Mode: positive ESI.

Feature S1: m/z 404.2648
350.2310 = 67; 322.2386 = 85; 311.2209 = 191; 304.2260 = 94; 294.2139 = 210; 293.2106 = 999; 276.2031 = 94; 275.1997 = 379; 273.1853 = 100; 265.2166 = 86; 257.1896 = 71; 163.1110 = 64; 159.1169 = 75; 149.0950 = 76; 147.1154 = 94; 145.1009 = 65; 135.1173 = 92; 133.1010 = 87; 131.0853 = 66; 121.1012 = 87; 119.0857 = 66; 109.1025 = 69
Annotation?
Best ion formula, uncertain: C20H38NO7+. It comes off at 326 s.
Peak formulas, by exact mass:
- m/z 109.1025 C8H13+
- m/z 119.0857 C9H11+
- m/z 121.1012 C9H13+
- m/z 131.0853 C10H11+
- m/z 133.1010 C10H13+
- m/z 135.1173 C10H15+
- m/z 145.1009 C11H13+
- m/z 147.1154 C11H15+
- m/z 149.0950 C10H13O+
- m/z 159.1169 C12H15+
- m/z 163.1110 C11H15O+
- m/z 257.1896 C18H25O+ loss of C2H13NO6
- m/z 265.2166 C17H29O2+ loss of C3H9NO5
- m/z 273.1853 C18H25O2+ loss of C2H13NO5
- m/z 275.1997 C18H27O2+ loss of C2H11NO5
- m/z 293.2106 C18H29O3+ loss of C2H9NO4
- m/z 304.2260 C19H30NO2+ loss of CH8O5
- m/z 311.2209 C18H31O4+ loss of C2H7NO3
- m/z 322.2386 C19H32NO3+ loss of CH6O4
- m/z 350.2310 C20H32NO4+ loss of 3 H2O

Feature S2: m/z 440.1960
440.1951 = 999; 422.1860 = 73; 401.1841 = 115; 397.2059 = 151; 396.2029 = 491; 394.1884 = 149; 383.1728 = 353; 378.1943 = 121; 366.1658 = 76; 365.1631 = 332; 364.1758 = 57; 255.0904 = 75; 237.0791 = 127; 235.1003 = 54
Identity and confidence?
Mass differences fit H2O to 422.1860, CO2 to 396.2029, CH2O2 to 394.1884, C2H5NO2 to 365.1631. Tentative formulas, best first: C27H26N3O3+ 0.51; C18H34NO9S+ 0.32. The first would be C27H25N3O3 as [M+H]+. Assuming C27H26N3O3+: fragments: 422.1860 C27H24N3O2+, 401.1841 C25H25N2O3+, 396.2029 C26H26N3O+, 394.1884 C26H24N3O+, 383.1728 C25H23N2O2+, 378.1943 C26H24N3+, 365.1631 C25H21N2O+, 255.0904 C18H11N2+. It comes off at 329 s.

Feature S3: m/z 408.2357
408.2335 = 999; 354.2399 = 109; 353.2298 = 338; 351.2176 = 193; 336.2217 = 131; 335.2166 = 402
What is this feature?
Likely formula C20H35NO6 ([M+Na]+, ion C20H35NNaO6+). This ion alone may not settle the call. It comes off at 333 s.
Peak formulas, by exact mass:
- m/z 335.2166 C18H32NaO4+ loss of C2H3NO2
- m/z 351.2176 C20H31O5+ loss of H4NNaO
- m/z 408.2335 C20H35NNaO6+ precursor

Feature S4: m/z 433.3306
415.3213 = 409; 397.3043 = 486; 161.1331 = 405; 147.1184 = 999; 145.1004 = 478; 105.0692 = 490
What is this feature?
Best ion formula, uncertain: C27H45O4+. Class: Steroids and steroid derivatives. It comes off at 578 s.
Peak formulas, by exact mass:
- m/z 105.0692 C8H9+
- m/z 145.1004 C11H13+
- m/z 161.1331 C12H17+
- m/z 415.3213 C27H43O3+ loss of H2O

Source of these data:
Species named by the depositors: Homo sapiens
MS platform: maXis
Project: Mattress Dust
